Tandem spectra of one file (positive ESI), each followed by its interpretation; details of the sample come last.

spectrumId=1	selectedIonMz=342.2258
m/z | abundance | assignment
85.0482 | 8 | 
112.0360 | 11 | 
155.0920 | 13 | 
181.0994 | 12 | C14H13+
191.0198 | 10 | 
191.1079 | 9 | 
192.1111 | 19 | 
209.1161 | 58 | C12H17O3+
215.1309 | 11 | 
237.0472 | 8 | 
237.1110 | 63 | 
238.1125 | 9 | 
251.1062 | 11 | 
269.1530 | 16 | 
277.0014 | 8 | 
293.1770 | 10 | C17H25O4+ (loss of CH7NO)
324.0798 | 14 | 
325.1576 | 12 | 
325.2043 | 100 | C18H29O5+ (loss of NH3)
326.1899 | 15 | 
340.1713 | 8 | 
342.2224 | 8 | 
Result: Ion C18H32NO5+, likely [M+NH4]+ of C18H28O5; structure open. This scan alone may not settle the call. Confidence 0.88. Elutes at 339 s.

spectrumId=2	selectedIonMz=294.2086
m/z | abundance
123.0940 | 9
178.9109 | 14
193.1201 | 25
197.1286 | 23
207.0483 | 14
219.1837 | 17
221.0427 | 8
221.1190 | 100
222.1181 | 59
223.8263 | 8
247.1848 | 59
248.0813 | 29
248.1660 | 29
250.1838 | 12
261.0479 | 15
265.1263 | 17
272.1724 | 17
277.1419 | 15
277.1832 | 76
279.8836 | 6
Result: Best ion formula, uncertain: C17H28NO3+. This scan alone may not settle the call. Elutes at 344 s.

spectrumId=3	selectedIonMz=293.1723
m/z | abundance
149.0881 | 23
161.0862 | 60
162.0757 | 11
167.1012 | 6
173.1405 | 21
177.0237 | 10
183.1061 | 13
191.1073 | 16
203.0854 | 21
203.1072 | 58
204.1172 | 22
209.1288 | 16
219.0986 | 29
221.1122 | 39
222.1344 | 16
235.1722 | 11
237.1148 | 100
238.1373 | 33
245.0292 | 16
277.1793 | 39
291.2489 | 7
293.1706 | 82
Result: Best ion formula, uncertain: C17H25O4+. This scan alone may not settle the call. Much of the strong signal is not assigned to this ion. Elutes at 366 s.

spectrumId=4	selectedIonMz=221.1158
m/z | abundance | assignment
117.0641 | 3 | 
146.0457 | 4 | 
159.0755 | 3 | 
161.0499 | 3 | 
161.0955 | 100 | C11H13O+ (loss of C2H4O2)
162.0333 | 3 | 
162.1001 | 12 | 
175.1134 | 12 | C12H15O+ (loss of CH2O2)
190.1747 | 3 | 
202.1627 | 3 | 
203.1085 | 9 | C13H15O2+ (loss of H2O)
204.1049 | 2 | 
221.1138 | 14 | 
Result: The ion is C13H17O3+. This scan alone may not settle the call. Confidence 0.96. Elutes at 366 s.

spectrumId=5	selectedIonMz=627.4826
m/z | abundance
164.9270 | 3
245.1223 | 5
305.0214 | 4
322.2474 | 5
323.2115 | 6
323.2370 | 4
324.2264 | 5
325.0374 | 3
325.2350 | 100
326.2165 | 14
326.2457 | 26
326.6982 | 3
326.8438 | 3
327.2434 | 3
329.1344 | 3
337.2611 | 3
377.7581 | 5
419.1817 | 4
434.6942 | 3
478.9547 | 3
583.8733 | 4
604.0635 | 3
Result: A weak lead: MG 14:0, C17H34O4, [2M+Na]+. This ion alone may not settle the call. Confidence 0.51. Elutes at 393 s.

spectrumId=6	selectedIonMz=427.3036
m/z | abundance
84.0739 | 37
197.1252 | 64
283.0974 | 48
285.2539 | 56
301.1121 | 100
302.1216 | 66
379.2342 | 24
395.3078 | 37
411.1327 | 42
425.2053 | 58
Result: The ion is C22H44NaO6+. This ion alone may not settle the call. Much of the strong signal is not assigned to this ion. Elutes at 413 s.

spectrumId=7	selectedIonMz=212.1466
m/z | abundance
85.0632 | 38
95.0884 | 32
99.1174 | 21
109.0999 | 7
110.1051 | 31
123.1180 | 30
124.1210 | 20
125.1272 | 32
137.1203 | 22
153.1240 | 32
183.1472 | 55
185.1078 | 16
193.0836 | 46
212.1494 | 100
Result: Best ion formula, uncertain: C11H19N2O2+. The selected precursor is its M+1 isotope peak. Elutes at 419 s.

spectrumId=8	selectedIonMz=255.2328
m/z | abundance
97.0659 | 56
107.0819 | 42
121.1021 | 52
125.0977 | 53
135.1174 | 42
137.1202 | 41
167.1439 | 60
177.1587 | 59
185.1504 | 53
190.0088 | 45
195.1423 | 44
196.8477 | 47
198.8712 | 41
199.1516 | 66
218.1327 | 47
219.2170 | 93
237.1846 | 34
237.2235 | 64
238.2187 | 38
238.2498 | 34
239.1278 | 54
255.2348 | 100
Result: The ion is C16H31O2+. This scan alone may not settle the call. Much of the strong signal is not assigned to this ion. Elutes at 430 s.

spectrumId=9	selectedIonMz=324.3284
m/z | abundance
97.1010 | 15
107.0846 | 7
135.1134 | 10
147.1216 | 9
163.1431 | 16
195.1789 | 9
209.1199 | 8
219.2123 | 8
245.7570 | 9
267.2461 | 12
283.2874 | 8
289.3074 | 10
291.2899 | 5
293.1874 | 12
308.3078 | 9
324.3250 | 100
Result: Best ion formula, uncertain: C21H42NO+. This scan alone may not settle the call. Elutes at 490 s.

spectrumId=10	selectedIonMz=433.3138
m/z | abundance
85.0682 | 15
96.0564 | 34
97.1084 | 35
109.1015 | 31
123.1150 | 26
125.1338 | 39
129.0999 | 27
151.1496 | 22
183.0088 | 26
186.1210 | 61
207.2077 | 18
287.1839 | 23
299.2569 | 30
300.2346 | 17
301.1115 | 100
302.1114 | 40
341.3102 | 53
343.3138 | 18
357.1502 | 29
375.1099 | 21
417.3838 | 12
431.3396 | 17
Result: Low-mass fragments fit 151.1496 C11H19+, 125.1338 C9H17+, 109.1015 C8H13+. Elutes at 506 s.

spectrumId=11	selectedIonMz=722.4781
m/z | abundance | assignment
251.0446 | 6 | C12H12O4P+
307.1079 | 5 | 
327.0783 | 23 | 
328.0807 | 3 | 
383.1382 | 18 | 
384.1505 | 6 | 
439.2042 | 44 | C26H32O4P+
440.2024 | 6 | C25H31NO4P+
495.2633 | 61 | C30H40O4P+
496.2650 | 18 | 
551.3236 | 48 | C34H48O4P+
552.3331 | 16 | 
553.3211 | 2 | 
607.3926 | 35 | C38H56O4P+
608.3794 | 9 | C37H55NO4P+
663.3400 | 3 | 
663.3834 | 14 | 
663.4528 | 100 | C42H64O4P+ (loss of C2H5NO)
664.4570 | 59 | 
665.3774 | 3 | 
665.4566 | 15 | 
685.4297 | 17 | 
Result: Best ion formula, uncertain: C44H69NO5P+. Confidence 0.58. Elutes at 541 s.

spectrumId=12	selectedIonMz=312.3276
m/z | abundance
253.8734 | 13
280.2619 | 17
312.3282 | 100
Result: Best ion formula, uncertain: C20H42NO+. This scan alone may not settle the call. Elutes at 542 s.

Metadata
Source: Staphylococcus saprophyticus
Acquired on: maXis
Preparation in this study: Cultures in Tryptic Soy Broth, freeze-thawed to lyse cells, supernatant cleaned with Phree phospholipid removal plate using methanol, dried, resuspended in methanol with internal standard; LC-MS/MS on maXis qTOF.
Material: bacterial culture supernatant extract
Setting: healthy human skin isolate
Extract: methanol
Medium: Tryptic Soy Broth
Title: Staphylococcus healthy skin isolates
